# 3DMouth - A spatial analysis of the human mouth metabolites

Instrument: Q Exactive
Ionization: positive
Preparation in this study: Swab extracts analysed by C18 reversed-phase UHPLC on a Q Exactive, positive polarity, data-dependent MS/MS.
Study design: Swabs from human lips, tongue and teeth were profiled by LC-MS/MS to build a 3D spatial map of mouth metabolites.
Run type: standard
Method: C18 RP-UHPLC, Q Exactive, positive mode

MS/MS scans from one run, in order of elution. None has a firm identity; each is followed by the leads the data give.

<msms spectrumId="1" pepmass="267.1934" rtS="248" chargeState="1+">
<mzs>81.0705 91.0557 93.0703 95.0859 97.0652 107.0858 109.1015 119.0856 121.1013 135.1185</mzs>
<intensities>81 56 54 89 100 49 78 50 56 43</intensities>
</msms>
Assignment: Formula: undetermined. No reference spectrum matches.

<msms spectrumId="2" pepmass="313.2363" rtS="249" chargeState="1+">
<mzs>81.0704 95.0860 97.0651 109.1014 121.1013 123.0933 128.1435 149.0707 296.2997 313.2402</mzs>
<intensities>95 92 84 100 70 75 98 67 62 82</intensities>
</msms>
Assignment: Small ions: 128.1435 C8H18N+, 121.1013 C9H13+, 109.1014 C8H13+, 97.0651 C6H9O+, 95.0860 C7H11+, 81.0704 C6H9+. Formula: undetermined. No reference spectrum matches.

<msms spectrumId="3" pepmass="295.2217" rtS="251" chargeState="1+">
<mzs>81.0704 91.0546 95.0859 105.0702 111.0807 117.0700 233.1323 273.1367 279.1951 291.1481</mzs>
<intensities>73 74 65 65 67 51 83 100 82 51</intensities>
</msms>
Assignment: Small ions: 105.0702 C8H9+, 95.0859 C7H11+, 91.0546 C7H7+, 81.0704 C6H9+. Formula: undetermined. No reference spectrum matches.

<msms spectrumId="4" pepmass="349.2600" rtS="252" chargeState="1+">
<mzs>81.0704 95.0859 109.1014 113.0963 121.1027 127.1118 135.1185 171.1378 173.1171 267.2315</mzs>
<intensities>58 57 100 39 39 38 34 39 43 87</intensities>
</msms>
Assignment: Small ions: 127.1118 C8H15O+, 113.0963 C7H13O+, 109.1014 C8H13+, 95.0859 C7H11+, 81.0704 C6H9+. Formula: undetermined. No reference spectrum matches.

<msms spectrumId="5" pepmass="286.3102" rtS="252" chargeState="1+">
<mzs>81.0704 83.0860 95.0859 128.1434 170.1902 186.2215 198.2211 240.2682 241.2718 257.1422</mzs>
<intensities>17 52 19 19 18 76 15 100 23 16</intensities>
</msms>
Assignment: Losses from the precursor: C2H6O to 240.2682. Formula candidates: C18H40NO+ 0.82. If right, neutral C18H39NO, [M+H]+. Assuming C18H40NO+: assigned ions: 240.2682 C16H34N+, 198.2211 C13H28N+, 186.2215 C12H28N+, 170.1902 C11H24N+, 128.1434 C8H18N+, 95.0859 C7H11+, 83.0860 C6H11+, 81.0704 C6H9+. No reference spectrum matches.

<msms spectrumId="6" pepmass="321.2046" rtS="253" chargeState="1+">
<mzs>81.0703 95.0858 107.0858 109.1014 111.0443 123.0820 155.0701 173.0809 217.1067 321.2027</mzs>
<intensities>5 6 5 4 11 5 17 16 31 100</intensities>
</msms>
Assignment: Best ion formula, uncertain: C17H30NaO4+. Another ion of the same compound would help confirm this.

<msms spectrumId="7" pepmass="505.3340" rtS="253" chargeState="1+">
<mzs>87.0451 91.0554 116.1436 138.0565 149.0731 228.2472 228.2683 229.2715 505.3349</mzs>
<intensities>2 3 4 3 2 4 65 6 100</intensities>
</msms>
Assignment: The ion is C24H50NaO9+. Another ion of the same compound would help confirm this.

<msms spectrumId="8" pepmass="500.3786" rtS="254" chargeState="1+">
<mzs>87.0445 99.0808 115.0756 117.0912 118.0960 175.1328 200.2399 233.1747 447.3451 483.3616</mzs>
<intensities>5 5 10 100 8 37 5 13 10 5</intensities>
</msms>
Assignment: [M+NH4]+ of C24H50O9, probably PPG (8), CC(O)COC(C)COC(C)COC(C)COC(C)COC(C)COC(C)COC(C)CO. Likely class: Organooxygen compounds. Confidence 0.76.
Annotated peaks: 233.1747: C12H25O4+; 175.1328: C9H19O3+; 117.0912: C6H13O2+; 115.0756: C6H11O2+; 99.0808: C6H11O+; 87.0445: C4H7O2+
Chance of each structure for C24H50O9 [M+NH4]+: PPG (8), CC(O)COC(C)COC(C)COC(C)COC(C)COC(C)COC(C)COC(C)CO (0.76); OCCCOCCCOCCCOCCCOCCCOCCCOCCCOCCCO (0.05); CC(O)COC(C)COC(C)COC(C)COCC(C)OCC(C)OCC(C)OCC(C)O (0.04); other (0.15)

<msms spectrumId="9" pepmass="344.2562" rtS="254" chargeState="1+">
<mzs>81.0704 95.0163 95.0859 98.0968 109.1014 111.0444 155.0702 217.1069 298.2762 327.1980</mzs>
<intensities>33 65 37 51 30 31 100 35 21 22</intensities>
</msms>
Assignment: Small ions: 111.0444 C6H7O2+, 109.1014 C8H13+, 98.0968 C6H12N+, 95.0859 C7H11+, 81.0704 C6H9+. Formula: undetermined. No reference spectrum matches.

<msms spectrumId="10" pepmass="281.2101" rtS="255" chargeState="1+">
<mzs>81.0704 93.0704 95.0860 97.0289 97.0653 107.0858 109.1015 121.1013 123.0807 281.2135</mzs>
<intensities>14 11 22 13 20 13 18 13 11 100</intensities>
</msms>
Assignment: Small ions: 123.0807 C8H11O+, 121.1013 C9H13+, 109.1015 C8H13+, 107.0858 C8H11+, 97.0653 C6H9O+, 97.0289 C5H5O2+, 95.0860 C7H11+, 93.0704 C7H9+, 81.0704 C6H9+. Formula: undetermined. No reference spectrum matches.

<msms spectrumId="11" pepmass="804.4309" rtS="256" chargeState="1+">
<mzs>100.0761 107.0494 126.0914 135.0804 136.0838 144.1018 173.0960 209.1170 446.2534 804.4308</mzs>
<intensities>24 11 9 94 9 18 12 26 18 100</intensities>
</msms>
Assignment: Small ions: 135.0804 C9H11O+, 126.0914 C7H12NO+, 107.0494 C7H7O+, 100.0761 C5H10NO+. Formula: undetermined. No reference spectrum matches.

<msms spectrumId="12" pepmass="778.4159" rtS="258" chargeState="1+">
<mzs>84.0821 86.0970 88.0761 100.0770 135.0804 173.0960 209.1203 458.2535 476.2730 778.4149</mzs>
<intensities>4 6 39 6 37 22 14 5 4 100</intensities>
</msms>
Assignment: Small ions: 135.0804 C9H11O+, 88.0761 C4H10NO+, 86.0970 C5H12N+. Formula: undetermined. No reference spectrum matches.

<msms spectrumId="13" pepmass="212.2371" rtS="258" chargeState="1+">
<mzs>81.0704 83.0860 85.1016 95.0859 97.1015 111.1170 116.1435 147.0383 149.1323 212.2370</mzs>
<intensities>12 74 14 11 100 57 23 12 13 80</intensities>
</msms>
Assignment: Best ion formula, uncertain: C14H30N+. The call may need more than this one scan. Confidence 0.84.
Annotated peaks: 212.2370: precursor; 116.1435: C7H18N+ (loss of C7H12); 111.1170: C8H15+; 97.1015: C7H13+; 95.0859: C7H11+; 85.1016: C6H13+; 83.0860: C6H11+; 81.0704: C6H9+
Chance of each structure for C14H29N [M+H]+: tetradec-7-en-1-amine, CCCCCCC=CCCCCCCN (0.18); other (0.82)

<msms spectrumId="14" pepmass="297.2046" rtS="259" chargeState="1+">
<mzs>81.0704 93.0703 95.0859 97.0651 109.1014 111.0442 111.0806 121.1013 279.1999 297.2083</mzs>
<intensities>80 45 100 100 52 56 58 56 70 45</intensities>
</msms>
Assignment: Small ions: 121.1013 C9H13+, 111.0806 C7H11O+, 111.0442 C6H7O2+, 109.1014 C8H13+, 97.0651 C6H9O+, 95.0859 C7H11+, 93.0703 C7H9+, 81.0704 C6H9+. Formula: undetermined. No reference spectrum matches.

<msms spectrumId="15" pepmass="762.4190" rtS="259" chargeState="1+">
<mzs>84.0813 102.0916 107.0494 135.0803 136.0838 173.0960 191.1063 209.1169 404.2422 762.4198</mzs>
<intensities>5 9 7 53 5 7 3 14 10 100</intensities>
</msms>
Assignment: Small ions: 107.0494 C7H7O+, 102.0916 C5H12NO+, 84.0813 C5H10N+. Formula: undetermined. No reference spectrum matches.

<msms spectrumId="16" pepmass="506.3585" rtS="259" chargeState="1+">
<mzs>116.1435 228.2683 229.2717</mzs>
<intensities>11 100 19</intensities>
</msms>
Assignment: Small ions: 116.1435 C7H18N+. Formula candidates: C28H48N3O5+ 0.19. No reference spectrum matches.

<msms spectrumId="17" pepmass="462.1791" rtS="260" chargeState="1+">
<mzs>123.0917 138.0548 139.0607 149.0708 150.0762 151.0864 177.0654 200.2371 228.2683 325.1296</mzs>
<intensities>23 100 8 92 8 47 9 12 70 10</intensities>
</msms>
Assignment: Small ions: 123.0917 C7H11N2+. Formula: undetermined. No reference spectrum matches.

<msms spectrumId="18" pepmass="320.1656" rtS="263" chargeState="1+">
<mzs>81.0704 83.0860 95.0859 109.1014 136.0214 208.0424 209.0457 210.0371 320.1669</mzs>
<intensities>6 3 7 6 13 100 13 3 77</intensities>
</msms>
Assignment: Small ions: 109.1014 C8H13+, 95.0859 C7H11+, 81.0704 C6H9+. Formula: undetermined. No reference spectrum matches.

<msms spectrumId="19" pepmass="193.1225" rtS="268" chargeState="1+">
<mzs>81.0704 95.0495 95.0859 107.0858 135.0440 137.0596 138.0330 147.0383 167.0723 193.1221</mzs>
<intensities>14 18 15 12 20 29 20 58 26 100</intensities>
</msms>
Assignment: Ion C12H17O2+, likely [M+H]+ of C12H16O2; structure open. Confidence 0.77.
Annotated peaks: 193.1221: precursor; 137.0596: C8H9O2+ (loss of C4H8); 135.0440: C8H7O2+ (loss of C4H10); 107.0858: C8H11+ (loss of C4H6O2); 95.0859: C7H11+ (loss of C5H6O2); 95.0495: C6H7O+ (loss of C6H10O); 81.0704: C6H9+

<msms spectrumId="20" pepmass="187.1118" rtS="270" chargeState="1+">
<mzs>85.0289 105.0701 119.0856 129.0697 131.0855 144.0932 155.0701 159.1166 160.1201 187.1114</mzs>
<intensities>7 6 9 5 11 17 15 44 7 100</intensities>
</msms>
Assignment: Best ion formula, uncertain: C13H15O+. Confidence 0.76.
Annotated peaks: 187.1114: precursor; 159.1166: C12H15+ (loss of CO); 144.0932: C11H12+•; 131.0855: C10H11+ (loss of C3H4O); 129.0697: C10H9+ (loss of C3H6O); 119.0856: C9H11+ (loss of C4H4O); 105.0701: C8H9+ (loss of C5H6O)

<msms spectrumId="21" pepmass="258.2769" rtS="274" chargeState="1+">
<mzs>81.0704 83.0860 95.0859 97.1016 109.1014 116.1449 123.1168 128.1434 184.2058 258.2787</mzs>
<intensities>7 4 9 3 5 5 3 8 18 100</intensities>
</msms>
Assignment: Formula: undetermined. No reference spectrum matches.

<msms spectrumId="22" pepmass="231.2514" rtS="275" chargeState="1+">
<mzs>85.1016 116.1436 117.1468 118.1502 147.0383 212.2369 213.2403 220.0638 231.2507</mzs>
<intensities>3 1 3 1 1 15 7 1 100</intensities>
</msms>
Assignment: Best ion formula, uncertain: C14H32NO+. The selected precursor is its M+1 isotope peak. Confidence 0.53.

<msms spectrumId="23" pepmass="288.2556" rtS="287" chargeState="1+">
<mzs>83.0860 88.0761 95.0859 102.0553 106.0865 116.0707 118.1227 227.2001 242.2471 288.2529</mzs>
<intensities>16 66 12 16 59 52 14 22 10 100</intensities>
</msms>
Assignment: Small ions: 102.0553 C4H8NO2+, 88.0761 C4H10NO+, 83.0860 C6H11+. Formula: undetermined. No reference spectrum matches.

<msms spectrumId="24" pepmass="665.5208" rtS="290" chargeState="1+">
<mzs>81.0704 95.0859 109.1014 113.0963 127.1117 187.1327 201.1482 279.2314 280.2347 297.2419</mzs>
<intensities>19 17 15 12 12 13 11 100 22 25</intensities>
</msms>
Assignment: Best ion formula, uncertain: C36H73O10+. Confidence 0.77.
Annotated peaks: 297.2419: C18H33O3+; 279.2314: C18H31O2+; 201.1482: C11H21O3+; 187.1327: C10H19O3+; 127.1117: C8H15O+; 113.0963: C7H13O+; 109.1014: C8H13+; 95.0859: C7H11+; 81.0704: C6H9+

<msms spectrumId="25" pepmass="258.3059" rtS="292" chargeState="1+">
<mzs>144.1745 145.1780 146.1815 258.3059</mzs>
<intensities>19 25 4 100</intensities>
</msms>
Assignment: Best ion formula, uncertain: C17H38N+. The selected precursor is its M+2 isotope peak.

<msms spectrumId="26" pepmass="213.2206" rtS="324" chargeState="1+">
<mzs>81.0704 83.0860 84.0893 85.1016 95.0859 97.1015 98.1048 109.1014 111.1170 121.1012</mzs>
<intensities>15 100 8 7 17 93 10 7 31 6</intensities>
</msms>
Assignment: Ion C14H29O+, likely [M+H]+ of C14H28O; structure open. Confidence 0.74.
Annotated peaks: 111.1170: C8H15+; 109.1014: C8H13+; 97.1015: C7H13+; 95.0859: C7H11+; 85.1016: C6H13+; 83.0860: C6H11+; 81.0704: C6H9+

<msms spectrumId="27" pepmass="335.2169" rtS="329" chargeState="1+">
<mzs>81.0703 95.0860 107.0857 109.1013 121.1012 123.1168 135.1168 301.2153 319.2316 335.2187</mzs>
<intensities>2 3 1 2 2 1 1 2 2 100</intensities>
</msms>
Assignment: Small ions: 135.1168 C10H15+, 121.1012 C9H13+, 109.1013 C8H13+, 107.0857 C8H11+, 95.0860 C7H11+, 81.0703 C6H9+. Formula candidates: C15H31N2O6+ 0.09. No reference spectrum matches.

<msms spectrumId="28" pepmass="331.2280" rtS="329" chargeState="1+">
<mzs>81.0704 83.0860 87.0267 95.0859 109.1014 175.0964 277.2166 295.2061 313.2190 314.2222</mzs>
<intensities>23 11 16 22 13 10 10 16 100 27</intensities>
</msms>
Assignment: Ion C18H35O3S+, likely [M+H]+ of C18H34O3S; structure open. Confidence 0.78.
Annotated peaks: 313.2190: C18H33O2S+ (loss of H2O); 277.2166: C18H29O2+ (loss of H6OS); 109.1014: C8H13+; 95.0859: C7H11+; 87.0267: C4H7S+; 83.0860: C6H11+; 81.0704: C6H9+
Chance of each structure for C18H34O3S [M+H]+: O=C(O)CCCCCCCC1CCC(CCCCCCO)S1 (in silico) (0.07); 8-[3-[(2R)-2-hydroxyoctyl]thiiran-2-yl]octanoic acid, CCCCCCC(O)CC1SC1CCCCCCCC(=O)O (0.04); other (0.89)

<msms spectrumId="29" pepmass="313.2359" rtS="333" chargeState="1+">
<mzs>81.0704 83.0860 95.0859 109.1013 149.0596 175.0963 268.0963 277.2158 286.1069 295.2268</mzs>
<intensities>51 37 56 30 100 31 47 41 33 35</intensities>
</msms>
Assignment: Best ion formula, uncertain: C18H33O4+. Confidence 0.86.
Annotated peaks: 295.2268: C18H31O3+ (loss of H2O); 277.2158: C18H29O2+ (loss of 2 H2O); 175.0963: C8H15O4+; 149.0596: C9H9O2+; 109.1013: C8H13+; 95.0859: C7H11+; 83.0860: C6H11+; 81.0704: C6H9+

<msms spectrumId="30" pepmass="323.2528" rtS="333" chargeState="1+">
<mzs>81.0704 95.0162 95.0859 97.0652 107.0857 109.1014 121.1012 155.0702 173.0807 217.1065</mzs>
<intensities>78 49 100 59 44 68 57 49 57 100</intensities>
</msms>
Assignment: Small ions: 121.1012 C9H13+, 109.1014 C8H13+, 107.0857 C8H11+, 97.0652 C6H9O+, 95.0859 C7H11+, 81.0704 C6H9+. Formula: undetermined. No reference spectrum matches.
